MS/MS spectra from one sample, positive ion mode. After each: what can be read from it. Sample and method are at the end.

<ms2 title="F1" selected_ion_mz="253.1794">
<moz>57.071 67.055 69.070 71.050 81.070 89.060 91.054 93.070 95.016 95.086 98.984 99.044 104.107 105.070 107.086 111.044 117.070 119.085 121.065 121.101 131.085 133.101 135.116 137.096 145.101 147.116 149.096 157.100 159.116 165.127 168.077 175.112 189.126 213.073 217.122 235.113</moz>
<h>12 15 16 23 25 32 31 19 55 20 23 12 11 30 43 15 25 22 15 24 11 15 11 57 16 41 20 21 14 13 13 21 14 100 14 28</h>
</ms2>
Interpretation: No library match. No confident formula. By mass alone: 121.101 C9H13+, 119.085 C9H11+, 111.044 C6H7O2+, 107.086 C8H11+, 105.070 C8H9+, 104.107 C5H14NO+, 99.044 C5H7O2+, 95.086 C7H11+, 93.070 C7H9+, 91.054 C7H7+, 89.060 C4H9O2+, 81.070 C6H9+, 71.050 C4H7O+, 69.070 C5H9+, 67.055 C5H7+, 57.071 C4H9+. Commonly read as 91.054 (benzyl or tropylium), 89.060 (polyethylene glycol unit), though other structures fit. Eluted at 13.0 min.

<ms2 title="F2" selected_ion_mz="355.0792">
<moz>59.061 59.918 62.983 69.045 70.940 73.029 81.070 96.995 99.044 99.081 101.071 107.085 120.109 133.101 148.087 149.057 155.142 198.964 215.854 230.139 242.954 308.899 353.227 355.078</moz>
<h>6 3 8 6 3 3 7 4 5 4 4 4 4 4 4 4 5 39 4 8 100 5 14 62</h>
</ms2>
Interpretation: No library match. No confident formula. By mass alone: 99.044 C5H7O2+, 81.070 C6H9+, 69.045 C3H5N2+, 59.061 C2H7N2+. Eluted at 13.1 min.

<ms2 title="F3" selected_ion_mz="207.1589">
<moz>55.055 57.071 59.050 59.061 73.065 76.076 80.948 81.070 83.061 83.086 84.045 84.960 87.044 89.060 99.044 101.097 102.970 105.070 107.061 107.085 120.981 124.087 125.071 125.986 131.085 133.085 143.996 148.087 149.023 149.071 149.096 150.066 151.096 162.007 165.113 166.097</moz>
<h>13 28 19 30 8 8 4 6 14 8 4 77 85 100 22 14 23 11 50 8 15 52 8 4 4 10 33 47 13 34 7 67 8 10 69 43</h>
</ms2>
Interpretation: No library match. No confident formula. By mass alone: 124.087 C6H10N3+, 107.061 C6H7N2+, 101.097 C6H13O+, 89.060 C4H9O2+, 83.061 C4H7N2+, 73.065 C4H9O+, 59.061 C2H7N2+, 59.050 C3H7O+, 57.071 C4H9+. Commonly read as 89.060 (polyethylene glycol unit), though other structures fit. Eluted at 13.0 min.

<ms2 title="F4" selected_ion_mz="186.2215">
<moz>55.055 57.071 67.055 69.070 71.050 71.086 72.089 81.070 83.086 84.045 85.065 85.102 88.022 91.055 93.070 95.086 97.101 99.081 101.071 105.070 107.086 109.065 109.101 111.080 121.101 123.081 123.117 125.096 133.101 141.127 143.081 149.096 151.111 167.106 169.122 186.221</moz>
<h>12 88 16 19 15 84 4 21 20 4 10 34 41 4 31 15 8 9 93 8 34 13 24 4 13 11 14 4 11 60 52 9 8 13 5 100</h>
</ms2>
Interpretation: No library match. No confident formula. By mass alone: 85.102 C6H13+, 71.086 C5H11+, 57.071 C4H9+. Eluted at 13.0 min.

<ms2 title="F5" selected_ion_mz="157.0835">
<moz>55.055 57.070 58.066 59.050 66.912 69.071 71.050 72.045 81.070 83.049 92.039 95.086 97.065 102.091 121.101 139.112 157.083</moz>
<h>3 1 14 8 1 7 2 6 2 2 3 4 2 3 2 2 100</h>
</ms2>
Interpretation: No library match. No confident formula. By mass alone: 83.049 C5H7O+, 59.050 C3H7O+, 57.070 C4H9+. Eluted at 13.0 min.

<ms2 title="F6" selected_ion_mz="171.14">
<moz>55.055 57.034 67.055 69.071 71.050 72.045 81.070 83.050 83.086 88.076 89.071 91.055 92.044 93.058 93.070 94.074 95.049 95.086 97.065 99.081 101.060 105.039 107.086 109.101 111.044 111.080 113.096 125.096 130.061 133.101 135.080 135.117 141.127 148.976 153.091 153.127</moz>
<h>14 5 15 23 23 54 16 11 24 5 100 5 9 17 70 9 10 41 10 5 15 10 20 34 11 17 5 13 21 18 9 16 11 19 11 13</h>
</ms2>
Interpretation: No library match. No confident formula. By mass alone: 109.101 C8H13+, 101.060 C5H9O2+, 97.065 C6H9O+, 95.086 C7H11+, 83.086 C6H11+, 83.050 C5H7O+, 81.070 C6H9+, 71.050 C4H7O+, 69.071 C5H9+, 67.055 C5H7+, 55.055 C4H7+. Eluted at 13.0 min.

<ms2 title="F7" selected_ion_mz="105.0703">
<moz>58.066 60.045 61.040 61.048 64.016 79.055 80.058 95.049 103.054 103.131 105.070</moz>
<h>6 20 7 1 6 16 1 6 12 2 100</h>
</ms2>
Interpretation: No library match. No confident formula. By mass alone: 103.054 C8H7+, 79.055 C6H7+. Eluted at 13.1 min.

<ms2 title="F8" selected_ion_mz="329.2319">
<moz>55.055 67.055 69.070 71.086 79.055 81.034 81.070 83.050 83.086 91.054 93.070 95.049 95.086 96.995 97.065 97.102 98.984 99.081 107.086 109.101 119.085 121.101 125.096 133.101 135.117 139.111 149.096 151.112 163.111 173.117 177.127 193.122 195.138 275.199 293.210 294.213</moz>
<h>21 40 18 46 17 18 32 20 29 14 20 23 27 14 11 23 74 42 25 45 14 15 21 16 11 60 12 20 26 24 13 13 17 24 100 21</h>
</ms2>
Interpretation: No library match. No confident formula. By mass alone: 135.117 C10H15+, 125.096 C8H13O+, 121.101 C9H13+, 119.085 C9H11+, 109.101 C8H13+, 107.086 C8H11+, 99.081 C6H11O+, 97.102 C7H13+, 97.065 C6H9O+, 95.086 C7H11+, 95.049 C6H7O+, 93.070 C7H9+, 91.054 C7H7+, 83.086 C6H11+, 83.050 C5H7O+, 81.070 C6H9+, 81.034 C5H5O+, 79.055 C6H7+, 71.086 C5H11+, 69.070 C5H9+, 67.055 C5H7+. Eluted at 13.0 min.

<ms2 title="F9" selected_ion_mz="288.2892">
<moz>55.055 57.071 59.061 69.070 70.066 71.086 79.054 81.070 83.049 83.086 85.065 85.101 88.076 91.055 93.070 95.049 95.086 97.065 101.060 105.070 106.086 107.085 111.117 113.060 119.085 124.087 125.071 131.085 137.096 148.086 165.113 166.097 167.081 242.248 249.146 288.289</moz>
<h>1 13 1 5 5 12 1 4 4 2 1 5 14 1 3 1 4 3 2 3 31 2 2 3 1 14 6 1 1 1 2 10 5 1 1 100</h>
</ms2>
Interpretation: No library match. No confident formula. By mass alone: 106.086 C4H12NO2+, 88.076 C4H10NO+, 85.101 C6H13+, 83.086 C6H11+, 83.049 C5H7O+, 81.070 C6H9+, 71.086 C5H11+, 70.066 C4H8N+, 69.070 C5H9+, 57.071 C4H9+. Eluted at 13.0 min.

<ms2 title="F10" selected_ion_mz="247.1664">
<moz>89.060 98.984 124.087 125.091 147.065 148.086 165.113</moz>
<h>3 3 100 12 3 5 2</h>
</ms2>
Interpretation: Possibly a dimer of the ion at 124.087. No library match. No confident formula. By mass alone: 124.087 C6H10N3+. Eluted at 13.1 min.

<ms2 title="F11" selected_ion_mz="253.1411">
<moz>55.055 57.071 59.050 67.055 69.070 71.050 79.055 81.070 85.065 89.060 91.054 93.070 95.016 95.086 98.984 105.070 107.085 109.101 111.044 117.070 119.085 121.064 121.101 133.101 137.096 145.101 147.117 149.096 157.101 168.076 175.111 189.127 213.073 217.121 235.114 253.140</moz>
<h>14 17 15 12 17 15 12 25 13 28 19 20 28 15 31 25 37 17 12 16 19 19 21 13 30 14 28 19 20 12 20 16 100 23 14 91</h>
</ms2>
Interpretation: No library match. No confident formula. By mass alone: 109.101 C8H13+, 95.086 C7H11+, 89.060 C4H9O2+, 85.065 C5H9O+, 81.070 C6H9+, 71.050 C4H7O+, 69.070 C5H9+, 67.055 C5H7+, 59.050 C3H7O+, 57.071 C4H9+, 55.055 C4H7+. Commonly read as 89.060 (polyethylene glycol unit), though other structures fit. Eluted at 13.0 min.

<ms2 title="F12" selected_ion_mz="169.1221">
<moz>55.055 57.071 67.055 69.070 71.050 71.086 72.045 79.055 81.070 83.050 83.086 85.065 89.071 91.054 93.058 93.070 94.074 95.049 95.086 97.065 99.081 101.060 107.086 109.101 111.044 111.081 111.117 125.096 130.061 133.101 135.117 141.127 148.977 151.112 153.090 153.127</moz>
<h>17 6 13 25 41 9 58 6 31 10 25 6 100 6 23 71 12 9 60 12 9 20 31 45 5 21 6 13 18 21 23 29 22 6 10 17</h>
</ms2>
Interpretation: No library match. No confident formula. By mass alone: 135.117 C10H15+, 111.117 C8H15+, 111.081 C7H11O+, 111.044 C6H7O2+, 109.101 C8H13+, 107.086 C8H11+, 101.060 C5H9O2+, 99.081 C6H11O+, 97.065 C6H9O+, 95.086 C7H11+, 95.049 C6H7O+, 93.070 C7H9+, 85.065 C5H9O+, 83.086 C6H11+, 83.050 C5H7O+, 81.070 C6H9+, 79.055 C6H7+, 71.086 C5H11+, 71.050 C4H7O+, 69.070 C5H9+, 67.055 C5H7+, 57.071 C4H9+, 55.055 C4H7+. Eluted at 13.0 min.

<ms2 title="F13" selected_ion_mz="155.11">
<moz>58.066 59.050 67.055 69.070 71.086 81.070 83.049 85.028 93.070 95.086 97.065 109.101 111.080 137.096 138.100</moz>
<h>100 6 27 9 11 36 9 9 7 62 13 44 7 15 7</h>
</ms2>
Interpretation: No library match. No confident formula. Eluted at 13.1 min.

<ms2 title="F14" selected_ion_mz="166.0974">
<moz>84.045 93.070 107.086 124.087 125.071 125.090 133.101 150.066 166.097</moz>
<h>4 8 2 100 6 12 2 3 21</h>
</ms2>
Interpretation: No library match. No confident formula. By mass alone: 125.071 C6H9N2O+, 124.087 C6H10N3+, 93.070 C7H9+. Eluted at 13.1 min.

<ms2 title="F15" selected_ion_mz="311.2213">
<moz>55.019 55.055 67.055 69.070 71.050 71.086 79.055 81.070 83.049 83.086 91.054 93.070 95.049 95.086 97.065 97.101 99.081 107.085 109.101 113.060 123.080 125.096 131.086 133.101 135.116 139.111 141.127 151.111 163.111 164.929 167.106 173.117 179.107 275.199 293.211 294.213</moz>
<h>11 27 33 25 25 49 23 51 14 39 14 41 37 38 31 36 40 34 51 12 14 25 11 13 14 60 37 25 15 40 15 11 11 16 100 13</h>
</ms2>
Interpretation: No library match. No confident formula. By mass alone: 133.101 C10H13+, 113.060 C6H9O2+, 109.101 C8H13+, 107.085 C8H11+, 99.081 C6H11O+, 97.101 C7H13+, 97.065 C6H9O+, 95.086 C7H11+, 95.049 C6H7O+, 93.070 C7H9+, 91.054 C7H7+, 83.086 C6H11+, 83.049 C5H7O+, 81.070 C6H9+, 79.055 C6H7+, 71.086 C5H11+, 71.050 C4H7O+, 69.070 C5H9+, 67.055 C5H7+, 55.055 C4H7+, 55.019 C3H3O+. Eluted at 12.9 min.

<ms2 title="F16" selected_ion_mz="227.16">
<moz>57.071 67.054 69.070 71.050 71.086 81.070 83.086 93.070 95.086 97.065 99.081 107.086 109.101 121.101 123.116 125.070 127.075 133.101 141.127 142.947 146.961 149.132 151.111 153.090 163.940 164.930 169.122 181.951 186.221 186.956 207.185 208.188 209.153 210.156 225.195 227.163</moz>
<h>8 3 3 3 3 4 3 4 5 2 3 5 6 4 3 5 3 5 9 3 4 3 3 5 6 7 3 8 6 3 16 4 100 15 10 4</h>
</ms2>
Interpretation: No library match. No confident formula. By mass alone: 57.071 C4H9+. Eluted at 13.1 min.

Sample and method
Organism: Streptomyces griseoflavus
Instrument: Q Exactive
Study design: LC-MS analysis of a liquid chromatography purified hormaomycin sample from Streptomyces griseoflavus W384. The single run serves as a reference for the natural product hormaomycin.
Preparation in this study: LC-purified hormaomycin analysed on a Q Exactive mass spectrometer.
Run details: strain: W384; method: Q Exactive; run type: standard; material: hormaomycin (LC purified)
Study: hormaomycin (Streptomyces griseoflavus W384)
Accession: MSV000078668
